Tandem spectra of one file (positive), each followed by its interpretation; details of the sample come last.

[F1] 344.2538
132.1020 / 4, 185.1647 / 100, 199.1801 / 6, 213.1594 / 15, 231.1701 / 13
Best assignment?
No annotation. RT 143 s.

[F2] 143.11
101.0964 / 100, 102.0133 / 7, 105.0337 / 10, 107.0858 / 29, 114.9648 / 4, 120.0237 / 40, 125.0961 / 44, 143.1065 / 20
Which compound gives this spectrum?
No annotation. RT 144 s.

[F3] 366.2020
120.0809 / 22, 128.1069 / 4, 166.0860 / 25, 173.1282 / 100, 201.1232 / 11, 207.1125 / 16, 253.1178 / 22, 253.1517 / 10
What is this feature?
Fragments with one fitting formula: 173.1282 C8H17N2O2+, 120.0809 C8H10N+. Commonly read as 120.0809 (phenylalanine immonium), though other structures fit. RT 145 s.

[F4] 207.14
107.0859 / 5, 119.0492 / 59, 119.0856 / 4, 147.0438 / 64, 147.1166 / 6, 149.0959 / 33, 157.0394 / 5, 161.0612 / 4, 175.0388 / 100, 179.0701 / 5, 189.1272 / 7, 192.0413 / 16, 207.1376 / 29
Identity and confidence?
No confident match or formula. RT 145 s.

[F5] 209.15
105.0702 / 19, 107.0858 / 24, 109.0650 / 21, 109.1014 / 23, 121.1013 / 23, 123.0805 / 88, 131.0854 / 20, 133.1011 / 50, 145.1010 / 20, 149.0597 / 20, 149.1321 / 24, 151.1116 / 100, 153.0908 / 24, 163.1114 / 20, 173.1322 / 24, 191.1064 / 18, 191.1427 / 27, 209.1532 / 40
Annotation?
Fragments with one fitting formula: 163.1114 C11H15O+. RT 145 s.

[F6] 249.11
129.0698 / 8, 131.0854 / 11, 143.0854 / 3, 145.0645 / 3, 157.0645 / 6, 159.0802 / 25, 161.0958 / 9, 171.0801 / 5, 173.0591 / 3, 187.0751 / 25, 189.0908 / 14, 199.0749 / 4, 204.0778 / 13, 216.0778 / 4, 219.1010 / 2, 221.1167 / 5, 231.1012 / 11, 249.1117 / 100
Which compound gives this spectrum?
No annotation. RT 145 s.

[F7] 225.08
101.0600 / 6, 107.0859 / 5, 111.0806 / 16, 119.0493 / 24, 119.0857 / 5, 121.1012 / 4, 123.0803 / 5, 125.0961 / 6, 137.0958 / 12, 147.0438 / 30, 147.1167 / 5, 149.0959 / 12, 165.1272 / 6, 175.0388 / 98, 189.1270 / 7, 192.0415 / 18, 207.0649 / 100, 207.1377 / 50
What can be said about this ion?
Fragments with one fitting formula: 149.0959 C10H13O+, 137.0958 C9H13O+, 111.0806 C7H11O+, 101.0600 C5H9O2+. RT 145 s.

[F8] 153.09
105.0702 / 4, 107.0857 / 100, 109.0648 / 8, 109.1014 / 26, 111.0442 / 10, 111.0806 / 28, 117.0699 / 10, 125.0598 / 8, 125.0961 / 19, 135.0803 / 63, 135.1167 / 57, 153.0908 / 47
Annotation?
Fragments with one fitting formula: 135.0803 C9H11O+, 125.0961 C8H13O+, 125.0598 C7H9O2+, 111.0806 C7H11O+, 111.0442 C6H7O2+, 109.1014 C8H13+, 109.0648 C7H9O+, 107.0857 C8H11+. RT 146 s.

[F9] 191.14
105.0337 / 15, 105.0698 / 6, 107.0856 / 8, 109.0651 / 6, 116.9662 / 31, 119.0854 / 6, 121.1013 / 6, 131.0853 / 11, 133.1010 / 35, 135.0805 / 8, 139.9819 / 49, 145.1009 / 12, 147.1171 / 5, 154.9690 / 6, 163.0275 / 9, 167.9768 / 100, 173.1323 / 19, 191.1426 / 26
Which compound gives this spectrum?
Fragments with one fitting formula: 147.1171 C11H15+, 145.1009 C11H13+, 133.1010 C10H13+, 131.0853 C10H11+, 119.0854 C9H11+. RT 146 s.

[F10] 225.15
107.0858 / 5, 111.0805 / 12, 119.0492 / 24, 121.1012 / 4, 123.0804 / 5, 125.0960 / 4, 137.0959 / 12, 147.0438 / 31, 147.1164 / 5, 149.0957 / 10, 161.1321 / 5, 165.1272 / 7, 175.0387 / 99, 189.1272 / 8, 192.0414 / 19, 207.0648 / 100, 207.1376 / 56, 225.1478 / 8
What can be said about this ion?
Fragments with one fitting formula: 165.1272 C11H17O+, 149.0957 C10H13O+, 137.0959 C9H13O+, 123.0804 C8H11O+, 111.0805 C7H11O+. RT 146 s.

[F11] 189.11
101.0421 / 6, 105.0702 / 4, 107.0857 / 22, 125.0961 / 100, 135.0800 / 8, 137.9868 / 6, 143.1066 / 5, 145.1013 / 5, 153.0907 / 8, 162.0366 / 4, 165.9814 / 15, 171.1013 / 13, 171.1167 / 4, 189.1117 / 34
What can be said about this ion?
Fragments with one fitting formula: 171.1013 C9H15O3+. RT 147 s.

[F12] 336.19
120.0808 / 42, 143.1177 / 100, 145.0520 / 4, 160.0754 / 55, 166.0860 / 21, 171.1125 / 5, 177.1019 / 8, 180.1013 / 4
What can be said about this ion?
Fragments with one fitting formula: 171.1125 C8H15N2O2+, 143.1177 C7H15N2O+, 120.0808 C8H10N+. Commonly read as 120.0808 (phenylalanine immonium), though other structures fit. RT 147 s.

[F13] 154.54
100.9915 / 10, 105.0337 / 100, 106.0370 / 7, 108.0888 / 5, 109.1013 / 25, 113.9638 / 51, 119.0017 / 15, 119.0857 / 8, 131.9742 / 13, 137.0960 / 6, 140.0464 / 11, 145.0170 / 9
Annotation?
Unknown. RT 147 s.

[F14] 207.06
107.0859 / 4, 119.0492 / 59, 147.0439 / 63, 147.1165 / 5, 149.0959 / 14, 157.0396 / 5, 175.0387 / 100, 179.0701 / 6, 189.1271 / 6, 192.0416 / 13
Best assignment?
Unassigned. RT 147 s.

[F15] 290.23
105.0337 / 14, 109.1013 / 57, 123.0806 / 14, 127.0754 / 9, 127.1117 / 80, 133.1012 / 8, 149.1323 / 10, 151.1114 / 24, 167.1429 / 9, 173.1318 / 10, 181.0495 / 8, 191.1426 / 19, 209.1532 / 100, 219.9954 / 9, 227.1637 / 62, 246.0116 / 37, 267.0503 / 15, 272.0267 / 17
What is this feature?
Unassigned. RT 148 s.

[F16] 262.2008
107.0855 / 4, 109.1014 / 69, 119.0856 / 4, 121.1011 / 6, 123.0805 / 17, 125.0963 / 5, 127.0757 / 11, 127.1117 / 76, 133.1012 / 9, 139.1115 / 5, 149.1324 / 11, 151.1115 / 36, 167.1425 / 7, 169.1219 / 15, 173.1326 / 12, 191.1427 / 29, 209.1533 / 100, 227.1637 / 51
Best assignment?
Fragments with one fitting formula: 127.1117 C8H15O+. RT 148 s.

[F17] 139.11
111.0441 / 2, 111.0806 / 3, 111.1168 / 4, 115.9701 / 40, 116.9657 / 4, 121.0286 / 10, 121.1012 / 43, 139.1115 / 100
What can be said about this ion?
Fragments with one fitting formula: 111.1168 C8H15+, 111.0806 C7H11O+. RT 149 s.

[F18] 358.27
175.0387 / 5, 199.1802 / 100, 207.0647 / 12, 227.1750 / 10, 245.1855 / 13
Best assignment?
Unassigned. RT 149 s.

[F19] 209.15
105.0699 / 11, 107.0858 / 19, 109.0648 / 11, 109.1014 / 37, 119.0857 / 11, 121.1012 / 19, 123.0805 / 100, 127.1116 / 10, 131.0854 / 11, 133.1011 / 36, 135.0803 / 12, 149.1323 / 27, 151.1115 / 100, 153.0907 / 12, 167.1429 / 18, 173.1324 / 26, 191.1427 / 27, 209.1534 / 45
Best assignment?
Fragments with one fitting formula: 127.1116 C8H15O+. RT 151 s.

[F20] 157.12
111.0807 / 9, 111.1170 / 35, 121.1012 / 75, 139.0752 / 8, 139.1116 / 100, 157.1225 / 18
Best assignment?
Fragments with one fitting formula: 111.0807 C7H11O+. RT 152 s.

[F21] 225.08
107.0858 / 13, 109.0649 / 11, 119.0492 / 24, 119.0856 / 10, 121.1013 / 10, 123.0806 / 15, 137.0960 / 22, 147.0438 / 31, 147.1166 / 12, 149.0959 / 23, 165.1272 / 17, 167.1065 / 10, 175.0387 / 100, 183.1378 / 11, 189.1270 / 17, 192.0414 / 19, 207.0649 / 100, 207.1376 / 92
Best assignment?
Fragments with one fitting formula: 149.0959 C10H13O+, 147.1166 C11H15+, 137.0960 C9H13O+, 123.0806 C8H11O+, 119.0856 C9H11+, 109.0649 C7H9O+, 107.0858 C8H11+. RT 152 s.

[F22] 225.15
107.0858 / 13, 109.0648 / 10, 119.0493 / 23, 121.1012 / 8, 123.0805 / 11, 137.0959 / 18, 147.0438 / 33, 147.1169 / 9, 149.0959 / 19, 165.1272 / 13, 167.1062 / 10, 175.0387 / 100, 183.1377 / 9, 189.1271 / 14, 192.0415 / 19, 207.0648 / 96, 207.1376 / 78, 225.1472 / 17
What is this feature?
Fragments with one fitting formula: 165.1272 C11H17O+, 149.0959 C10H13O+, 147.1169 C11H15+, 137.0959 C9H13O+, 123.0805 C8H11O+, 109.0648 C7H9O+, 107.0858 C8H11+. RT 153 s.

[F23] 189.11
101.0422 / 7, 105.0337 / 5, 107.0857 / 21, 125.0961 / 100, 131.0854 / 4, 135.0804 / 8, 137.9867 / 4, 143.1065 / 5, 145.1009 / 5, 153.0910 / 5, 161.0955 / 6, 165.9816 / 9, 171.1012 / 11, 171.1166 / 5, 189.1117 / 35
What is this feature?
Not annotated. RT 153 s.

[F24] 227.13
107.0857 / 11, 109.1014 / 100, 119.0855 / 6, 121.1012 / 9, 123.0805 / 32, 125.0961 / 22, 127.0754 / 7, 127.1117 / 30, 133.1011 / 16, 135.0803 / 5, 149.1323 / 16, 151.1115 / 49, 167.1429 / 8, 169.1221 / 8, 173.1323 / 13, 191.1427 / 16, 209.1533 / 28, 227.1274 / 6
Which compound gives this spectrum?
Fragments with one fitting formula: 173.1323 C13H17+, 149.1323 C11H17+, 133.1011 C10H13+, 119.0855 C9H11+, 109.1014 C8H13+, 107.0857 C8H11+. RT 153 s.

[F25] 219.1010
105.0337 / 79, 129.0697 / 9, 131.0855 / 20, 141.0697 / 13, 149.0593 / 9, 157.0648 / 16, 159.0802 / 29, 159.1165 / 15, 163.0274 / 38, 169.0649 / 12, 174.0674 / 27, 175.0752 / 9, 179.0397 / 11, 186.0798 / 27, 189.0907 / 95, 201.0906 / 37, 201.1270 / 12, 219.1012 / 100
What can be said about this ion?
Fragments with one fitting formula: 159.1165 C12H15+, 141.0697 C11H9+, 131.0855 C10H11+, 129.0697 C10H9+. RT 154 s.

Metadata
The study covers: Homo sapiens, Felis catus
Instrument: qExactive
Sample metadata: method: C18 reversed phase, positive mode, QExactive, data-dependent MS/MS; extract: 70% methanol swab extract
Project: Fermentation Festival Samples GNPS
MassIVE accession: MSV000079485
